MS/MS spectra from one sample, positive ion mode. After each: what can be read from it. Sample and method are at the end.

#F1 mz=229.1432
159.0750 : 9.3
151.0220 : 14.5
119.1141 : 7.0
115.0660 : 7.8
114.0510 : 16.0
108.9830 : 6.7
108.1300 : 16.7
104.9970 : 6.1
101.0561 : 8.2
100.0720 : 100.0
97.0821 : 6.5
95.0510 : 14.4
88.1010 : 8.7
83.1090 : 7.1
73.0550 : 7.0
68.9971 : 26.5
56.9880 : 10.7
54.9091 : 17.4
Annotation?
Tentative composition C12H21O4+. Another ion of the same compound would help confirm this. tR 2231 s.

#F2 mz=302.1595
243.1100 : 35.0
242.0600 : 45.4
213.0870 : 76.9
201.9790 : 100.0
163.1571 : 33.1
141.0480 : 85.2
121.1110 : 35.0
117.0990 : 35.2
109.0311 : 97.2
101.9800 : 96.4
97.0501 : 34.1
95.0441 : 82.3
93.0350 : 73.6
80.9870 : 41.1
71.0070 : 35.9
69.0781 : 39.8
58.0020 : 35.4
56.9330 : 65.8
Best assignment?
Ion formula C14H24NO6+; adduct and structure open. This scan alone may not settle the call. Much of the strong signal is not assigned to this ion. tR 2232 s.

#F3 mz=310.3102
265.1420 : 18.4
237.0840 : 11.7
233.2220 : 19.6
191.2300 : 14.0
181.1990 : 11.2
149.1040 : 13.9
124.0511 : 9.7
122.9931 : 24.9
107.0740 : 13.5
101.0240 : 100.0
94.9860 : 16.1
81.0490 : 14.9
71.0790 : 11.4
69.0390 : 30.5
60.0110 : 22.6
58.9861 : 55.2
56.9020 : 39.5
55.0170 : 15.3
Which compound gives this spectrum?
Tentative composition C20H40NO+. Much of the strong signal is not assigned to this ion. tR 2232 s.

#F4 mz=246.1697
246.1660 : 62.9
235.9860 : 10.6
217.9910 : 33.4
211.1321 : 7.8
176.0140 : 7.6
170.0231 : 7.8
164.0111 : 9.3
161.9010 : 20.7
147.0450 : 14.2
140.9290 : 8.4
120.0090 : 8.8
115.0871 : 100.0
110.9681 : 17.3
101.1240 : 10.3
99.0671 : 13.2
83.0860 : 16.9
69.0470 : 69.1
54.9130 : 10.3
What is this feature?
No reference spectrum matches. No confident formula. tR 2232 s.

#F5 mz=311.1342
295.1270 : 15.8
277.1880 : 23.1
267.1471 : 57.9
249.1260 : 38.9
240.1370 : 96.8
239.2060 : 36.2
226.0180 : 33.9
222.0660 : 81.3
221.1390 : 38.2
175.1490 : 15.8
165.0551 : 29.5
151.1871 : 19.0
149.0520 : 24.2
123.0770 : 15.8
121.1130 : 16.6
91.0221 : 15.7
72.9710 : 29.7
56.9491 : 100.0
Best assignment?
Likely siloxane background ion. This scan alone may not settle the call. tR 2232 s.

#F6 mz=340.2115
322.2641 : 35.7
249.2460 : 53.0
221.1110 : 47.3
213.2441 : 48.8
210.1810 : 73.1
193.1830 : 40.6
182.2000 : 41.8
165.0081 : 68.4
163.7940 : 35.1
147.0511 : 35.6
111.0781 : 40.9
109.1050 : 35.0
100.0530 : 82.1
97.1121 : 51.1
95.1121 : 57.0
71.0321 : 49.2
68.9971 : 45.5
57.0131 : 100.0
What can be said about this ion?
Tentative composition C18H30NO5+. tR 2232 s.

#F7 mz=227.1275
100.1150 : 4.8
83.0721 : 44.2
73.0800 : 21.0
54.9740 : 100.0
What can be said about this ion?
Ion formula C12H19O4+; adduct and structure open. This scan alone may not settle the call. Much of the strong signal is not assigned to this ion. tR 2232 s.

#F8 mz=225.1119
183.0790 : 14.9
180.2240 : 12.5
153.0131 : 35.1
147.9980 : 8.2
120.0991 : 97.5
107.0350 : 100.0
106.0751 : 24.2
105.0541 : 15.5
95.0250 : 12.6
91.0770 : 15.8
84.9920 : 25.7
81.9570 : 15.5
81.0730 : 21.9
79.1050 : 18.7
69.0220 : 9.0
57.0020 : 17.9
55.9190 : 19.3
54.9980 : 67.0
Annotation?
Ion formula C12H17O4+; adduct and structure open. This scan alone may not settle the call. Much of the strong signal is not assigned to this ion. tR 2232 s.

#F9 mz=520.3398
504.7641 : 5.7
504.3040 : 12.3
358.9720 : 4.7
300.0800 : 4.5
184.0730 : 100.0 "C5H15NO4P+"
104.0650 : 75.5
86.0760 : 4.8
What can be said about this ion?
Tentatively the lipid LPC 18:2 (C26H50NO7P, [M+H]+). tR 2233 s.

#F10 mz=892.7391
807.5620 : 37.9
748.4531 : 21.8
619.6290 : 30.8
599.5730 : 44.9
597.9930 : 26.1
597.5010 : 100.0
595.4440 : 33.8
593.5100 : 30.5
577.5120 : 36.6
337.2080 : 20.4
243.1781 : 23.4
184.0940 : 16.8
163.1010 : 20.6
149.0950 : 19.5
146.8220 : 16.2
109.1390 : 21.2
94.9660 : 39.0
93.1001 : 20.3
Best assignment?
Tentative composition C57H98NO6+. Much of the strong signal is not assigned to this ion. tR 2233 s.

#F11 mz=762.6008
746.3600 : 4.3
286.2451 : 12.6
186.0441 : 20.6
185.0410 : 42.5
183.9991 : 100.0 "C3H7NO6P+"
What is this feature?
Likely the lipid PC 34:0 (C42H84NO8P, [M+H]+). tR 2233 s.

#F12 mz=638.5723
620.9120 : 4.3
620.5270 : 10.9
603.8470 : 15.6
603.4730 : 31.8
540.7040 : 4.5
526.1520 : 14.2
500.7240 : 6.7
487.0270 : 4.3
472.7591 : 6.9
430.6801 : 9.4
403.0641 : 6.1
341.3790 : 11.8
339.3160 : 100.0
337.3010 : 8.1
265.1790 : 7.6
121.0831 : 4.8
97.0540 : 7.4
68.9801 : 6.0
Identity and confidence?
Tentative composition C39H76NO5+. This scan alone may not settle the call. tR 2233 s.

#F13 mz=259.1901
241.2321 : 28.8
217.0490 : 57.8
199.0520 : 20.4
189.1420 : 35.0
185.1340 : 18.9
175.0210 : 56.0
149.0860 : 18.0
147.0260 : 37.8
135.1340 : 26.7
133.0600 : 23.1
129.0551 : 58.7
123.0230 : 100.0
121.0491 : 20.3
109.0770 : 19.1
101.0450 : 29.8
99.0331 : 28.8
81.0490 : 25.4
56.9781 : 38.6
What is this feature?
Tentative composition C14H27O4+. Much of the strong signal is not assigned to this ion. tR 2233 s.

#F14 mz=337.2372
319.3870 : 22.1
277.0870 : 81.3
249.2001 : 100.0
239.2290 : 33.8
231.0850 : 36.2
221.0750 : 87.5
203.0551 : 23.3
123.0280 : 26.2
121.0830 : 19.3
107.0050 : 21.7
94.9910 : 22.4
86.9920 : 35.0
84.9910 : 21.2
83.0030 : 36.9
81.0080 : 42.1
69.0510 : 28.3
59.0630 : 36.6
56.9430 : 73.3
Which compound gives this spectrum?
Tentative composition C20H33O4+. Much of the strong signal is not assigned to this ion. tR 2233 s.

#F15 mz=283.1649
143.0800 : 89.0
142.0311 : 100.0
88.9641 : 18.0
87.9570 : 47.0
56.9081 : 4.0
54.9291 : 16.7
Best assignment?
Tentative composition C14H23N2O4+. This scan alone may not settle the call. Much of the strong signal is not assigned to this ion. tR 2233 s.

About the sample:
Organism or sample type: Homo sapiens
MS platform: Orbitrap Eclipse
Preparation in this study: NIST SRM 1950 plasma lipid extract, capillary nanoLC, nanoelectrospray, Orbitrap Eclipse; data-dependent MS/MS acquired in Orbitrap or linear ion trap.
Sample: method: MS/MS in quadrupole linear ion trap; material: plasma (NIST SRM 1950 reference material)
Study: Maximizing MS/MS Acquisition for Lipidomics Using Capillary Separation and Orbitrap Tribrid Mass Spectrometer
